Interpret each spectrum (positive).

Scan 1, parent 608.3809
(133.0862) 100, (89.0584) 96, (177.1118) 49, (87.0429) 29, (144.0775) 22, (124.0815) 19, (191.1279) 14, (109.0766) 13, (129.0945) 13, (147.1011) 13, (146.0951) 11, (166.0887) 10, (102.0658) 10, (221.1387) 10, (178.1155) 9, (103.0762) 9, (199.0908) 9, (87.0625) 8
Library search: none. No confident formula. Small ions: 109.0766 C6H9N2+, 103.0762 C5H11O2+, 102.0658 C3H8N3O+. RT 337 s.

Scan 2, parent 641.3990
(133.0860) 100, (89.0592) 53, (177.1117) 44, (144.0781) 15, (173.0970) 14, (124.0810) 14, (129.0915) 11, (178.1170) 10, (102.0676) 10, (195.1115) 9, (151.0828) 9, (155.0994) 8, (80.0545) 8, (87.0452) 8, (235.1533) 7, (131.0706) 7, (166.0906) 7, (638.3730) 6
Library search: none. No confident formula. Small ions: 131.0706 C6H11O3+, 129.0915 C7H13O2+, 89.0592 C4H9O2+. Possible markers: 89.0592 (polyethylene glycol unit). RT 340 s.

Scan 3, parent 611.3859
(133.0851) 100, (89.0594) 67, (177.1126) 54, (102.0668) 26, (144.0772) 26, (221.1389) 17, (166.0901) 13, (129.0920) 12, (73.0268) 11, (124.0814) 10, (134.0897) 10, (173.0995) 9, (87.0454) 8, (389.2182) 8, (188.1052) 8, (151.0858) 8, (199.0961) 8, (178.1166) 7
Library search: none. No confident formula. Small ions: 89.0594 C4H9O2+. Possible markers: 89.0594 (polyethylene glycol unit). RT 340 s.

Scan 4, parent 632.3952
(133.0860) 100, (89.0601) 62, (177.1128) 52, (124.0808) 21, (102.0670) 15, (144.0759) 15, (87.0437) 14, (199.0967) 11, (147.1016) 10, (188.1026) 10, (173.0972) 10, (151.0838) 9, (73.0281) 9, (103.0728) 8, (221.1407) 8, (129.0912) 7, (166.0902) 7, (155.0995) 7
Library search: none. No confident formula. Small ions: 147.1016 C7H15O3+, 129.0912 C7H13O2+, 89.0601 C4H9O2+, 87.0437 C4H7O2+, 73.0281 C3H5O2+. Possible markers: 89.0601 (polyethylene glycol unit). RT 342 s.

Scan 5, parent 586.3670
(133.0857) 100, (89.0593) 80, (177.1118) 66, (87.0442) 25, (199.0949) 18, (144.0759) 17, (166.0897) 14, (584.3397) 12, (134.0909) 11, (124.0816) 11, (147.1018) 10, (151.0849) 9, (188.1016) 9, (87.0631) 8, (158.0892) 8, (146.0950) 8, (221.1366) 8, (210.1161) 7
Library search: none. No confident formula. Small ions: 147.1018 C7H15O3+, 89.0593 C4H9O2+, 87.0442 C4H7O2+. Possible markers: 89.0593 (polyethylene glycol unit). RT 339 s.

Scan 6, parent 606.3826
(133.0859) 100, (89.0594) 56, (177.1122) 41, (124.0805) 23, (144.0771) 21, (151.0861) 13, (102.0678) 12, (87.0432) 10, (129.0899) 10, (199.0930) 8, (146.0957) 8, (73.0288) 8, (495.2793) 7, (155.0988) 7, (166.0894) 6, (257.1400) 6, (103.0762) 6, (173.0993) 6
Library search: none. No confident formula. Small ions: 146.0957 C10H12N+, 103.0762 C5H11O2+, 89.0594 C4H9O2+, 73.0288 C3H5O2+. Possible markers: 89.0594 (polyethylene glycol unit). RT 342 s.

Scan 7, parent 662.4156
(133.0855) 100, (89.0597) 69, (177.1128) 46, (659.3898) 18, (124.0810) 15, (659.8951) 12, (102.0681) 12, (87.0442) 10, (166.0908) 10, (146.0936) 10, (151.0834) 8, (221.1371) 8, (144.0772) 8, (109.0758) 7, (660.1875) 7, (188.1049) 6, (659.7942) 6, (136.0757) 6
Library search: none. No confident formula. Small ions: 136.0757 C8H10NO+, 109.0758 C6H9N2+, 89.0597 C4H9O2+, 87.0442 C4H7O2+. Possible markers: 89.0597 (polyethylene glycol unit). RT 340 s.

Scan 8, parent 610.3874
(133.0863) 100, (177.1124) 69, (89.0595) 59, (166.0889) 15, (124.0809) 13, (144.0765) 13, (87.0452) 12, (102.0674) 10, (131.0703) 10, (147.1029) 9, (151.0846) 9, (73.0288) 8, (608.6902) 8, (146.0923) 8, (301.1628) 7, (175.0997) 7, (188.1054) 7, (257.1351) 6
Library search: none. No confident formula. Small ions: 146.0923 C5H12N3O2+, 144.0765 C5H10N3O2+, 131.0703 C6H11O3+, 89.0595 C4H9O2+, 73.0288 C3H5O2+. Possible markers: 89.0595 (polyethylene glycol unit). RT 341 s.

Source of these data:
Organism or sample type: Homo sapiens
Mass spectrometer: maXis
Material: saliva
Time: time point 2
Treatment: after tooth brushing
Extract: methanol
Data set: SEED - Saliva Metabolomics
